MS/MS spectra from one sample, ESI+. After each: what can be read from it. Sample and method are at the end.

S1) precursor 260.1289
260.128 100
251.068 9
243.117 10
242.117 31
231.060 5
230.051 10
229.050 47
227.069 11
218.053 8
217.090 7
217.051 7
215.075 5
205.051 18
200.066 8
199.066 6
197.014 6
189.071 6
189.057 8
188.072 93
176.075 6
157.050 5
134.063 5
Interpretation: Likely formula C15H17NO3 ([M+H]+, ion C15H18NO3+). Retention 2.3 min.

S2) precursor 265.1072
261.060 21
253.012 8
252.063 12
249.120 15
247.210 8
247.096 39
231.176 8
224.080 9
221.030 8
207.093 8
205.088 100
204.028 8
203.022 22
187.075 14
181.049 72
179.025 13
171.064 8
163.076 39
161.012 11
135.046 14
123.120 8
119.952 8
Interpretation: Best ion formula, uncertain: C14H17O5+. Some main peaks are unassigned, so the spectrum may be mixed. Retention 2.3 min.

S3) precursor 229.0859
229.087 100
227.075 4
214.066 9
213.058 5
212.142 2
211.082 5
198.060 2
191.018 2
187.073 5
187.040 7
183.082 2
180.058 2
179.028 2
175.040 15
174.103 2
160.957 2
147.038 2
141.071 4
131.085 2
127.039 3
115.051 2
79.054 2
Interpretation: Composition C14H13O3+; not identified further. Retention 2.3 min.

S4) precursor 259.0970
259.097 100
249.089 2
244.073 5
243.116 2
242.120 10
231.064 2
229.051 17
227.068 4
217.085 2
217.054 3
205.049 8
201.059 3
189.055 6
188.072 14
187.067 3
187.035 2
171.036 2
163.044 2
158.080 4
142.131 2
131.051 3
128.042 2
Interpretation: Composition C15H15O4+; not identified further. Retention 2.3 min.

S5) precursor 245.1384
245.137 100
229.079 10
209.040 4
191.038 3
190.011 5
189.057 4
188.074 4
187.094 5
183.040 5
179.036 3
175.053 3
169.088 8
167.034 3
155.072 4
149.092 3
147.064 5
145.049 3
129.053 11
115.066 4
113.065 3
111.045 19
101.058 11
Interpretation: Small ions: 111.045 C6H7O2+. No formula scored well. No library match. Retention 2.4 min.

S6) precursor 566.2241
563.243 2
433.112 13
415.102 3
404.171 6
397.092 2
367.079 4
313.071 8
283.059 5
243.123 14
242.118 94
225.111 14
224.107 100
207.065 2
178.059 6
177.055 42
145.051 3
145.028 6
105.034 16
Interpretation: Likely formula C27H35NO12 ([M+H]+, ion C27H36NO12+). (p = 0.86). Retention 2.4 min.
Annotated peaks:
105.034 = C7H5O+
145.028 = C9H5O2+
177.055 = C10H9O3+
224.107 = C15H14NO+
242.118 = C15H16NO2+
313.071 = C17H13O6+
404.171 = C21H26NO7+ (C6H10O5 lost)

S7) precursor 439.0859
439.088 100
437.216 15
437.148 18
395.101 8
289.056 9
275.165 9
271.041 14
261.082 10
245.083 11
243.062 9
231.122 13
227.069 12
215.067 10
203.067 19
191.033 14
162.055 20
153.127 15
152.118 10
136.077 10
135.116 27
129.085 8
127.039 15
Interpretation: Best ion formula, uncertain: C17H20NaO12+. A better scan would help confirm this. Retention 2.4 min.

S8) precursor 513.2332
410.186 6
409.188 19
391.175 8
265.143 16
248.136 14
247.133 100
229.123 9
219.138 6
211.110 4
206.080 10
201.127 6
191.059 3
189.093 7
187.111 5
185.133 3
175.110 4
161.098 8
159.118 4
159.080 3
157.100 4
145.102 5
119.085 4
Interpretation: Likely formula C25H36O11 ([M+H]+, ion C25H37O11+). (p = 0.83). Retention 2.4 min.
Annotated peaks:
145.102 = C11H13+
159.118 = C12H15+
229.123 = C15H17O2+
247.133 = C15H19O3+
265.143 = C15H21O4+
391.175 = C21H27O7+ (C4H10O4 lost)
409.188 = C21H29O8+ (C4H8O3 lost)

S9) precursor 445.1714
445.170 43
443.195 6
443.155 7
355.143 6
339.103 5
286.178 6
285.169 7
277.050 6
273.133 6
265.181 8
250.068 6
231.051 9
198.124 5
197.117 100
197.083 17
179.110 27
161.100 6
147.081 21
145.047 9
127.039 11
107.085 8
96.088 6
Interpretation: Likely formula C20H28O11 ([M+H]+, ion C20H29O11+). (p = 0.77). Retention 2.4 min.
Annotated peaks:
127.039 = C6H7O3+
147.081 = C10H11O+
197.117 = C11H17O3+
231.051 = C9H11O7+
265.181 = C16H25O3+ (C4H4O8 lost)
273.133 = C13H21O6+ (C7H8O5 lost)
285.169 = C15H25O5+ (C5H4O6 lost)
445.170 = C20H29O11+ (precursor)

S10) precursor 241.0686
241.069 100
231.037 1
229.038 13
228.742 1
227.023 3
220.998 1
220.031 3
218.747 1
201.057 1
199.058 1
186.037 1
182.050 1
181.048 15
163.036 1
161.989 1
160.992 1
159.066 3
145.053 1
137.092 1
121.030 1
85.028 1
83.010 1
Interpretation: Likely triacetin, CC(=O)OCC(COC(C)=O)OC(C)=O (C9H14O6, [M+Na]+). Retention 2.5 min.

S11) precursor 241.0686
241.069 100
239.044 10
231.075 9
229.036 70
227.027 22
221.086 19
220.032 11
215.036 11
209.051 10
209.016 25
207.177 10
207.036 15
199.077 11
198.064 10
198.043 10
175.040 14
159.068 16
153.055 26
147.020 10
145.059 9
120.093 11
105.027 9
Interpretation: Composition C9H14NaO6+; not identified further. A better scan would help confirm this. Some main peaks are unassigned, so the spectrum may be mixed. Retention 2.5 min.

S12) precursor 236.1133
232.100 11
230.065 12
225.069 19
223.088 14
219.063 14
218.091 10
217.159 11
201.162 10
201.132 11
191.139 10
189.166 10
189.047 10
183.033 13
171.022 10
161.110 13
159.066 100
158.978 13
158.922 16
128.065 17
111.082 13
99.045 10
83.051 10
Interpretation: Best ion formula, uncertain: C9H18NO6+. Some main peaks are unassigned, so the spectrum may be mixed. Retention 2.5 min.

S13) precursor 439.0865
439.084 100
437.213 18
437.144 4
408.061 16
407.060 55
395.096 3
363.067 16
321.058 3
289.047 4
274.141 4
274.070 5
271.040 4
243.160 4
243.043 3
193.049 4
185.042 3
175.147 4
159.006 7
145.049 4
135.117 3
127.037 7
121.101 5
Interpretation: Likely formula C17H20O12 ([M+Na]+, ion C17H20NaO12+). A better scan would help confirm this. (p = 0.89). Retention 2.5 min.
Annotated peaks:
121.101 = C9H13+
127.037 = C4H8NaO3+
135.117 = C10H15+
159.006 = C7H4NaO3+
185.042 = C6H10NaO5+
193.049 = C8H10NaO4+
321.058 = C13H14NaO8+ (C4H6O4 lost)
395.096 = C16H20NaO10+ (CO2 lost)
407.060 = C16H16NaO11+ (CH4O lost)
439.084 = C17H20NaO12+ (precursor)

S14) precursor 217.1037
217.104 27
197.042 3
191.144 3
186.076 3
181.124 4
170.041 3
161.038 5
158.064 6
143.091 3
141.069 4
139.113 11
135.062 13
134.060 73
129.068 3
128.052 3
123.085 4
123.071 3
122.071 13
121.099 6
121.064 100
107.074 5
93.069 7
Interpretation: No formula scored well. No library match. Retention 2.6 min.

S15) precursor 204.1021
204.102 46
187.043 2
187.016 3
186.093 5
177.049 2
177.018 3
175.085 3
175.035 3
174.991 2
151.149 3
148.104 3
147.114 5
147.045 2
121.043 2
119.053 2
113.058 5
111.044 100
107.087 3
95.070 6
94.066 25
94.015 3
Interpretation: Likely formula C12H13NO2 ([M+H]+, ion C12H14NO2+). A better scan would help confirm this. (p = 0.83). Retention 2.6 min.
Annotated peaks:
94.066 = C6H8N+ (C6H6O2 lost)
111.044 = C6H7O2+ (C6H7N lost)
186.093 = C12H12NO+ (H2O lost)
204.102 = C12H14NO2+ (precursor)

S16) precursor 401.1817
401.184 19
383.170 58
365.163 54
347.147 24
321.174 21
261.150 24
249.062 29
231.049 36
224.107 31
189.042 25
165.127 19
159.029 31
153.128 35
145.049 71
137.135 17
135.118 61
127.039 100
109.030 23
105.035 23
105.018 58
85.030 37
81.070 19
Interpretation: Likely formula C19H28O9 ([M+H]+, ion C19H29O9+). (p = 0.78). Retention 2.6 min.
Annotated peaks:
81.070 = C6H9+
105.018 = C3H5O4+
127.039 = C6H7O3+
135.118 = C10H15+
145.049 = C6H9O4+
153.128 = C10H17O+
159.029 = C6H7O5+
249.062 = C9H13O8+ (C10H16O lost)
261.150 = C16H21O3+ (C3H8O6 lost)
383.170 = C19H27O8+ (H2O lost)
401.184 = C19H29O9+ (precursor)

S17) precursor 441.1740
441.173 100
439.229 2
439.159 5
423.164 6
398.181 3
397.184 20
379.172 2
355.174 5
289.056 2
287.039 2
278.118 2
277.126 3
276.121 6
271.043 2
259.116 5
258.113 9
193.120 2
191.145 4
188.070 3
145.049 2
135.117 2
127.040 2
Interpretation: Likely formula C19H30O10 ([M+Na]+, ion C19H30NaO10+). (p = 0.74). Retention 2.6 min.
Annotated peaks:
127.040 = C6H7O3+
135.117 = C10H15+
145.049 = C6H9O4+
193.120 = C10H18NaO2+
259.116 = C10H20NaO6+ (C9H10O4 lost)
271.043 = C9H12NaO8+ (C10H18O2 lost)
289.056 = C11H13O9+ (C8H17NaO lost)
355.174 = C16H28NaO7+ (C3H2O3 lost)
379.172 = C18H28NaO7+ (CH2O3 lost)
397.184 = C18H30NaO8+ (CO2 lost)
423.164 = C19H28NaO9+ (H2O lost)
441.173 = C19H30NaO10+ (precursor)

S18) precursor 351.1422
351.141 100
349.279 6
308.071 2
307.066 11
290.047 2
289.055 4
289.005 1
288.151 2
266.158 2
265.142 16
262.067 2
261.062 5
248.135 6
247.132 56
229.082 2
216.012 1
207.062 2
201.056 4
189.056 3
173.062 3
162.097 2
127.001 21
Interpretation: Likely formula C16H24O7 ([M+Na]+, ion C16H24NaO7+). A better scan would help confirm this. (p = 0.90). Retention 2.7 min.
Annotated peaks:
127.001 = C3H4NaO4+
189.056 = C11H9O3+ (C5H15NaO4 lost)
247.132 = C13H20NaO3+ (C3H4O4 lost)
265.142 = C13H22NaO4+ (C3H2O3 lost)
351.141 = C16H24NaO7+ (precursor)

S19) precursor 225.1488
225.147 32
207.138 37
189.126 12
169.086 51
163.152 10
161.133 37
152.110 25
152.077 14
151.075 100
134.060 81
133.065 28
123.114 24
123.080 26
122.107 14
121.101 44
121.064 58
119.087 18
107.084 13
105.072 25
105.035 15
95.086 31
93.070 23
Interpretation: Likely formula C13H20O3 ([M+H]+, ion C13H21O3+). Retention 2.7 min.

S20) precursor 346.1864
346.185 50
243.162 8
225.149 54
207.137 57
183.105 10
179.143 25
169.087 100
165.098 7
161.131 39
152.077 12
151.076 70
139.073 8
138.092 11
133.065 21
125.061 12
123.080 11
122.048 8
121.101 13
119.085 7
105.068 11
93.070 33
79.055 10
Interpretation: Small ions: 169.087 C9H13O3+, 151.076 C9H11O2+, 138.092 C8H12NO+, 121.101 C9H13+, 93.070 C7H9+, 79.055 C6H7+. No formula scored well. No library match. Retention 2.7 min.

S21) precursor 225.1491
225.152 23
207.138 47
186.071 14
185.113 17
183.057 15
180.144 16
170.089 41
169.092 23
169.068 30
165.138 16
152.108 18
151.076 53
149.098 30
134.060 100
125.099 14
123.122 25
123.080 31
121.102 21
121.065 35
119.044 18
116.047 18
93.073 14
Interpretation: Composition C13H21O3+; not identified further. Some main peaks are unassigned, so the spectrum may be mixed. Retention 2.7 min.

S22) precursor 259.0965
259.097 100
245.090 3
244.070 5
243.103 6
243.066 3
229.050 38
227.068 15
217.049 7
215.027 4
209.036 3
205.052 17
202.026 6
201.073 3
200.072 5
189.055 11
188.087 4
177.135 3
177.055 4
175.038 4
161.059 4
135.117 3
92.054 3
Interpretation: Composition C15H15O4+; not identified further. May be an in-source fragment. Retention 2.7 min.

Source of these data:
Organism: Citrus sinensis
MS platform: maXis 4G
Preparation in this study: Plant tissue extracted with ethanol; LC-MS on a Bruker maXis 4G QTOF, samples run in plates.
Sample: genotype: rootstock: Cleopatra Mandarin; hlb disease rating: 4; material: Budwood; strain: Temple
Study: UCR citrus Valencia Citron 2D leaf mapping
